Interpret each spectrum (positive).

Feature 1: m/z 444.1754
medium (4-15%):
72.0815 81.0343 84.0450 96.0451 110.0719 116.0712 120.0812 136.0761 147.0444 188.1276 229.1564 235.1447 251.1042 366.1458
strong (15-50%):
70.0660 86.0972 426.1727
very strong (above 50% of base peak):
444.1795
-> Low-mass fragments fit 136.0761 C8H10NO+, 120.0812 C8H10N+, 116.0712 C5H10NO2+, 110.0719 C5H8N3+, 96.0451 C5H6NO+, 86.0972 C5H12N+, 84.0450 C4H6NO+, 81.0343 C5H5O+, 72.0815 C4H10N+. Often a marker: 120.0812 (phenylalanine immonium), 110.0719 (histidine immonium), 86.0972 (leucine or isoleucine immonium); isomers are possible. Retention 7.7 min.

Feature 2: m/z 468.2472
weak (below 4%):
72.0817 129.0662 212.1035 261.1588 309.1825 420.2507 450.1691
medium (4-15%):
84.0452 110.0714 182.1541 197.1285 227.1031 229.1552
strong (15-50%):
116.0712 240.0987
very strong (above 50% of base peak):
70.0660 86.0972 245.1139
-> Low-mass fragments fit 116.0712 C5H10NO2+, 86.0972 C5H12N+, 70.0660 C4H8N+. Often a marker: 86.0972 (leucine or isoleucine immonium), 70.0660 (proline immonium); isomers are possible. Retention 7.7 min.

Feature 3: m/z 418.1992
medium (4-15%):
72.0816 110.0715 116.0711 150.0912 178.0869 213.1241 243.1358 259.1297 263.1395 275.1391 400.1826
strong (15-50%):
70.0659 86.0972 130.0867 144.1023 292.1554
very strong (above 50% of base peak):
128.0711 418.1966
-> Low-mass fragments fit 144.1023 C7H14NO2+, 130.0867 C6H12NO2+, 128.0711 C6H10NO2+, 116.0711 C5H10NO2+, 86.0972 C5H12N+, 70.0659 C4H8N+. Often a marker: 86.0972 (leucine or isoleucine immonium), 70.0659 (proline immonium); isomers are possible. Retention 7.7 min.

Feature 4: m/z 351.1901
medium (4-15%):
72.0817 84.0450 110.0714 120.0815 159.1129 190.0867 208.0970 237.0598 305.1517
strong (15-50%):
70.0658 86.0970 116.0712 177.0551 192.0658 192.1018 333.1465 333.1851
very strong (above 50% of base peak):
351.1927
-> Best ion formula, uncertain: C18H27N2O5+. This scan alone may not settle the call. Confidence 0.66. Retention 7.7 min.
Annotated peaks: m/z 70.0658 C4H8N+; m/z 72.0817 C4H10N+; m/z 84.0450 C4H6NO+; m/z 86.0970 C5H12N+; m/z 116.0712 C5H10NO2+; m/z 120.0815 C8H10N+; m/z 159.1129 C7H15N2O2+; m/z 177.0551 C10H9O3+; m/z 190.0867 C11H12NO2+; m/z 192.0658 C10H10NO3+; m/z 192.1018 C11H14NO2+; m/z 208.0970 C11H14NO3+; m/z 305.1517 C16H21N2O4+ (C2H6O lost); m/z 351.1927 C18H27N2O5+ (precursor)

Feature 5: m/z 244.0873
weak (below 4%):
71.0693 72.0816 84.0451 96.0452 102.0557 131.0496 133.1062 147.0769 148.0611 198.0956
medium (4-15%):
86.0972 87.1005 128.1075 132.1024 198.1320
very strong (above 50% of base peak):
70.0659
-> Low-mass fragments fit 132.1024 C6H14NO2+, 86.0972 C5H12N+, 70.0659 C4H8N+. Often a marker: 70.0659 (proline immonium); isomers are possible. Retention 7.7 min.

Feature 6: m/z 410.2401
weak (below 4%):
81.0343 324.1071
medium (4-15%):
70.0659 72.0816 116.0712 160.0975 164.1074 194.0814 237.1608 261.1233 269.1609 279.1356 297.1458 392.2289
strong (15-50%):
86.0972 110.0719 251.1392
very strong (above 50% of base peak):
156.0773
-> Formula candidates: C19H32N5O5+, score 0.50. The first would be C19H31N5O5 as [M+H]+. Under C19H32N5O5+: fragments: 297.1458 C14H21N2O5+, 279.1356 C14H19N2O4+, 251.1392 C13H19N2O3+, 237.1608 C13H21N2O2+, 194.0814 C10H12NO3+, 164.1074 C10H14NO+, 160.0975 C7H14NO3+, 156.0773 C6H10N3O2+, 116.0712 C5H10NO2+, 110.0719 C5H8N3+, 86.0972 C5H12N+, 72.0816 C4H10N+, 70.0659 C4H8N+. Retention 7.7 min.

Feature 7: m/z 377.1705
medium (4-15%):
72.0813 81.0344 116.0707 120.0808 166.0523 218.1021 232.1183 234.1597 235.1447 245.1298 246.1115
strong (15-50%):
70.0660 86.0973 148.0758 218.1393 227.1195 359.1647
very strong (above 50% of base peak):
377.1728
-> Best ion formula, uncertain: C19H25N2O6+. Confidence 0.72. Retention 7.7 min.
Annotated peaks: m/z 70.0660 C4H8N+; m/z 72.0813 C4H10N+; m/z 81.0344 C5H5O+; m/z 86.0973 C5H12N+; m/z 116.0707 C5H10NO2+; m/z 120.0808 C8H10N+; m/z 148.0758 C9H10NO+; m/z 166.0523 C11H6N2+•; m/z 218.1393 C10H20NO4+; m/z 227.1195 C14H15N2O+; m/z 232.1183 C10H18NO5+; m/z 235.1447 C13H19N2O2+; m/z 245.1298 C14H17N2O2+; m/z 377.1728 C19H25N2O6+ (precursor)

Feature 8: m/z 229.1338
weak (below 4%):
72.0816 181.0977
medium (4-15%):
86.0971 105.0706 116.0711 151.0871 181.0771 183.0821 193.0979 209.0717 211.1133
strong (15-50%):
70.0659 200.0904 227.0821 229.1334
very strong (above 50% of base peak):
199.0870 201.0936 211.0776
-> Low-mass fragments fit 151.0871 C8H11N2O+, 86.0971 C5H12N+, 70.0659 C4H8N+. Often a marker: 70.0659 (proline immonium); isomers are possible. Retention 7.7 min.

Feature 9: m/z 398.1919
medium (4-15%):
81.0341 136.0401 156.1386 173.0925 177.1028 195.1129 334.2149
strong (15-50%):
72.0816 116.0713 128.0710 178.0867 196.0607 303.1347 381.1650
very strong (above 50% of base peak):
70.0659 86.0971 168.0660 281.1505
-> C18H28N3O7+; most likely C18H27N3O7 as [M+H]+. No structure assigned. Confidence 0.84. Retention 7.7 min.
Annotated peaks: m/z 70.0659 C4H8N+; m/z 72.0816 C4H10N+; m/z 81.0341 C5H5O+; m/z 86.0971 C5H12N+; m/z 116.0713 C5H10NO2+; m/z 128.0710 C6H10NO2+; m/z 136.0401 C7H6NO2+; m/z 156.1386 C9H18NO+; m/z 168.0660 C8H10NO3+; m/z 173.0925 C7H13N2O3+; m/z 177.1028 C10H13N2O+; m/z 178.0867 C10H12NO2+; m/z 195.1129 C10H15N2O2+; m/z 196.0607 C9H10NO4+; m/z 281.1505 C14H21N2O4+; m/z 303.1347 C16H19N2O4+ (C2H9NO3 lost)

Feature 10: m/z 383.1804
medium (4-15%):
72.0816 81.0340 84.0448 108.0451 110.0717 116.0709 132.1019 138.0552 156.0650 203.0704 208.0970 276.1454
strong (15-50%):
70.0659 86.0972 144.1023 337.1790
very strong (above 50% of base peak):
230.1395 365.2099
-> Low-mass fragments fit 144.1023 C7H14NO2+, 138.0552 C7H8NO2+, 116.0709 C5H10NO2+, 110.0717 C5H8N3+, 108.0451 C6H6NO+, 86.0972 C5H12N+, 84.0448 C4H6NO+, 81.0340 C5H5O+, 72.0816 C4H10N+, 70.0659 C4H8N+. Often a marker: 86.0972 (leucine or isoleucine immonium), 70.0659 (proline immonium); isomers are possible. Retention 7.7 min.

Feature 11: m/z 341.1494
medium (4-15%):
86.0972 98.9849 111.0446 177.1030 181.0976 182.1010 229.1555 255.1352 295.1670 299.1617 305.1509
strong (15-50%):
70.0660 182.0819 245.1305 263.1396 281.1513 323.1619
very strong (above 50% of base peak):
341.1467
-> Low-mass fragments fit 111.0446 C6H7O2+, 86.0972 C5H12N+, 70.0660 C4H8N+. Often a marker: 86.0972 (leucine or isoleucine immonium), 70.0660 (proline immonium); isomers are possible. Retention 7.7 min.

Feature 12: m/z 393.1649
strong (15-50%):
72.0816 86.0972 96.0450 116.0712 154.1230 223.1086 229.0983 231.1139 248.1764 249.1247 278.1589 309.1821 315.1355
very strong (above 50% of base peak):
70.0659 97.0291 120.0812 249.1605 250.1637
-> Losses from the precursor: C6H10O5 to 231.1139. Low-mass fragments fit 154.1230 C9H16NO+, 120.0812 C8H10N+, 116.0712 C5H10NO2+, 97.0291 C5H5O2+, 96.0450 C5H6NO+, 86.0972 C5H12N+, 72.0816 C4H10N+, 70.0659 C4H8N+. Often a marker: 120.0812 (phenylalanine immonium), 86.0972 (leucine or isoleucine immonium), 70.0659 (proline immonium); isomers are possible. Retention 7.7 min.

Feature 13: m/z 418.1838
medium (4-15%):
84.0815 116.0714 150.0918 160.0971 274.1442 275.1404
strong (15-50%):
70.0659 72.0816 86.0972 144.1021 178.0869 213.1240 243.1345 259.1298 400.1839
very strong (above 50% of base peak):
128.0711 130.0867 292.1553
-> Low-mass fragments fit 160.0971 C7H14NO3+, 150.0918 C9H12NO+, 144.1021 C7H14NO2+, 130.0867 C6H12NO2+, 128.0711 C6H10NO2+, 116.0714 C5H10NO2+, 86.0972 C5H12N+, 84.0815 C5H10N+, 72.0816 C4H10N+, 70.0659 C4H8N+. Often a marker: 86.0972 (leucine or isoleucine immonium), 70.0659 (proline immonium); isomers are possible. Retention 7.7 min.

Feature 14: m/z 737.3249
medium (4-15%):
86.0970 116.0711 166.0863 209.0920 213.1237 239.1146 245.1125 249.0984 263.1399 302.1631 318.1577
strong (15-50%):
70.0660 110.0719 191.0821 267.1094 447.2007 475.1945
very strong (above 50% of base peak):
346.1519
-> Low-mass fragments fit 116.0711 C5H10NO2+, 110.0719 C5H8N3+, 86.0970 C5H12N+. Often a marker: 110.0719 (histidine immonium); isomers are possible. Retention 7.7 min.

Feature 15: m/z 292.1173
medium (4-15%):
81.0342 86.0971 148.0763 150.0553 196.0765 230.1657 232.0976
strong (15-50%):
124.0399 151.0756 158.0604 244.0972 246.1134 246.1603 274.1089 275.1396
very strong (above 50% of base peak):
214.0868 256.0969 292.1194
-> C15H18NO5+; most likely C15H17NO5 as [M+H]+. No structure assigned. Confidence 0.83. Retention 7.7 min.
Annotated peaks: m/z 81.0342 C5H5O+; m/z 86.0971 C5H12N+; m/z 124.0399 C6H6NO2+; m/z 148.0763 C9H10NO+; m/z 150.0553 C8H8NO2+; m/z 151.0756 C9H11O2+; m/z 158.0604 C10H8NO+; m/z 196.0765 C13H10NO+ (C2H8O4 lost); m/z 214.0868 C13H12NO2+ (C2H6O3 lost); m/z 232.0976 C13H14NO3+ (C2H4O2 lost); m/z 244.0972 C14H14NO3+ (CH4O2 lost); m/z 246.1134 C14H16NO3+ (CH2O2 lost); m/z 256.0969 C15H14NO3+ (2 H2O lost); m/z 274.1089 C15H16NO4+ (H2O lost); m/z 292.1194 C15H18NO5+ (precursor)

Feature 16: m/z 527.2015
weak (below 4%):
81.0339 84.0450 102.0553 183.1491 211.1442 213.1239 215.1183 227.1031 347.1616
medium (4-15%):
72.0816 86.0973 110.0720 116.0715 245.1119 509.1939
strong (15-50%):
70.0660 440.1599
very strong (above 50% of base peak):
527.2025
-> Losses from the precursor: H2O to 509.1939. Low-mass fragments fit 116.0715 C5H10NO2+, 110.0720 C5H8N3+, 102.0553 C4H8NO2+, 86.0973 C5H12N+, 84.0450 C4H6NO+, 81.0339 C5H5O+, 72.0816 C4H10N+. Often a marker: 110.0720 (histidine immonium), 86.0973 (leucine or isoleucine immonium); isomers are possible. Retention 7.7 min.

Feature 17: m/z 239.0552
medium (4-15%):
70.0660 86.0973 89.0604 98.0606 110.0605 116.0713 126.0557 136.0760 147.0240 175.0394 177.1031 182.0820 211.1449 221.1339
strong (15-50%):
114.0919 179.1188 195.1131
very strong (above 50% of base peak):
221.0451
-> C11H11O6+; most likely C11H10O6 as [M+H]+. No structure assigned. Confidence 0.84. Retention 7.7 min.
Annotated peaks: m/z 175.0394 C10H7O3+ (CH2O2 + H2O lost); m/z 221.0451 C11H9O5+ (H2O lost)

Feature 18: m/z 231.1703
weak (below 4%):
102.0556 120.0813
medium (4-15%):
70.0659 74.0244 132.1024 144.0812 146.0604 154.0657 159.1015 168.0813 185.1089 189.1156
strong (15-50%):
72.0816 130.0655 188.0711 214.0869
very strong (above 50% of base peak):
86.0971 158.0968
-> C11H23N2O3+; most likely C11H22N2O3 as [M+H]+. No structure assigned. Much of the strong signal is not assigned to this ion. Retention 7.7 min.

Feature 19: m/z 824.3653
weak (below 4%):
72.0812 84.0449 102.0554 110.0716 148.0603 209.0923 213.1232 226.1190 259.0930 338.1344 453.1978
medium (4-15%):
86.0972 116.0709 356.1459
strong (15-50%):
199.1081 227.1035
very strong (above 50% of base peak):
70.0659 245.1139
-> Low-mass fragments fit 86.0972 C5H12N+, 70.0659 C4H8N+. Often a marker: 70.0659 (proline immonium); isomers are possible. Retention 7.7 min.

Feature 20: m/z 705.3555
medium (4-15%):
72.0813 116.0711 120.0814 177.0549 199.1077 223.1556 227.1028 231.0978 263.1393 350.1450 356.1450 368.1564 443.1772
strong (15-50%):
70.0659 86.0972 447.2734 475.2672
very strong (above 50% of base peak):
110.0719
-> Low-mass fragments fit 120.0814 C8H10N+, 116.0711 C5H10NO2+, 110.0719 C5H8N3+, 86.0972 C5H12N+, 70.0659 C4H8N+. Often a marker: 110.0719 (histidine immonium), 86.0972 (leucine or isoleucine immonium), 70.0659 (proline immonium); isomers are possible. Retention 7.7 min.

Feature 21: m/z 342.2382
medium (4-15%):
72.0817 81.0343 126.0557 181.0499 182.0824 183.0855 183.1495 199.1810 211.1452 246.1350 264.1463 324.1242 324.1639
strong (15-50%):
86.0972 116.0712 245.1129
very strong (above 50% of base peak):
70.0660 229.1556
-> Likely diprotin A, CCC(C)C(N)C(=O)N1CCCC1C(=O)NC(C(=O)O)C(C)CC or a close isomer (C17H31N3O4, [M+H]+). Confidence 0.80. Retention 7.7 min.
Annotated peaks: m/z 70.0660 C4H8N+; m/z 72.0817 C4H10N+; m/z 81.0343 C5H5O+; m/z 86.0972 C5H12N+; m/z 116.0712 C5H10NO2+; m/z 126.0557 C6H8NO2+; m/z 181.0499 C9H9O4+; m/z 182.0824 C9H12NO3+; m/z 183.1495 C10H19N2O+; m/z 199.1810 C11H23N2O+; m/z 211.1452 C11H19N2O2+; m/z 229.1556 C11H21N2O3+

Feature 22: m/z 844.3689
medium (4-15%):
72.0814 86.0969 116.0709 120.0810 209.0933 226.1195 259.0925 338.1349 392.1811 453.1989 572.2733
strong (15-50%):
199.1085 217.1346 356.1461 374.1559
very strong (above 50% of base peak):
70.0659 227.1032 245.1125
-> Best ion formula, uncertain: C39H54N7O14+. Confidence 0.53. Retention 7.7 min.
Annotated peaks: m/z 70.0659 C4H8N+; m/z 72.0814 C4H10N+; m/z 86.0969 C5H12N+; m/z 116.0709 C5H10NO2+; m/z 120.0810 C8H10N+; m/z 199.1085 C9H15N2O3+; m/z 209.0933 C10H13N2O3+; m/z 217.1346 C13H17N2O+; m/z 226.1195 C10H16N3O3+; m/z 227.1032 C10H15N2O4+; m/z 245.1125 C8H15N5O4+•; m/z 374.1559 C27H20NO+

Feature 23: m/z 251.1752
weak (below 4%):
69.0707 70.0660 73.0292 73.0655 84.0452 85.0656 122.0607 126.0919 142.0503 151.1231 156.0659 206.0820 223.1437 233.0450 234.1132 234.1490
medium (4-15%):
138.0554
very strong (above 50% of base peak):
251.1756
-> Best ion formula, uncertain: C14H23N2O2+. Confidence 0.72. Retention 7.7 min.
Annotated peaks: m/z 69.0707 C5H9+; m/z 70.0660 C4H8N+; m/z 73.0292 C3H5O2+; m/z 73.0655 C4H9O+; m/z 84.0452 C4H6NO+; m/z 85.0656 C5H9O+; m/z 122.0607 C7H8NO+; m/z 126.0919 C7H12NO+; m/z 138.0554 C7H8NO2+; m/z 151.1231 C9H15N2+; m/z 234.1490 C14H20NO2+ (NH3 lost); m/z 251.1756 C14H23N2O2+ (precursor)

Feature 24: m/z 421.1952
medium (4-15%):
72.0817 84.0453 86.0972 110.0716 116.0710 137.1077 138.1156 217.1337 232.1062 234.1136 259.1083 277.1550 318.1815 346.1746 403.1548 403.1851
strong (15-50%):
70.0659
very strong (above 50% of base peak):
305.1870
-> Low-mass fragments fit 137.1077 C8H13N2+, 116.0710 C5H10NO2+, 110.0716 C5H8N3+, 86.0972 C5H12N+, 70.0659 C4H8N+. Often a marker: 70.0659 (proline immonium); isomers are possible. Retention 7.7 min.

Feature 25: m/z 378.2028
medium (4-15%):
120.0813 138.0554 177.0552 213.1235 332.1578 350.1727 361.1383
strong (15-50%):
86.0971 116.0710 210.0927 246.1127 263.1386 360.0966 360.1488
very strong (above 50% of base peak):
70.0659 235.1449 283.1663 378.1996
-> Losses from the precursor: C2H4 to 350.1727. Low-mass fragments fit 138.0554 C7H8NO2+, 120.0813 C8H10N+, 116.0710 C5H10NO2+, 86.0971 C5H12N+, 70.0659 C4H8N+. Often a marker: 86.0971 (leucine or isoleucine immonium), 70.0659 (proline immonium); isomers are possible. Retention 7.7 min.

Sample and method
Source given for the study: cereal vinegar sediment (food)
Instrument: Q Exactive HF-X
Study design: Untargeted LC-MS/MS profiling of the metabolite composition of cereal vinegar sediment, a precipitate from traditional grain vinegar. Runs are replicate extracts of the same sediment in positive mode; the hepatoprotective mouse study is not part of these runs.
Extract: 80% methanol
Method: positive mode, HSS T3, Q Exactive HF-X
Material: cereal vinegar sediment
Dataset: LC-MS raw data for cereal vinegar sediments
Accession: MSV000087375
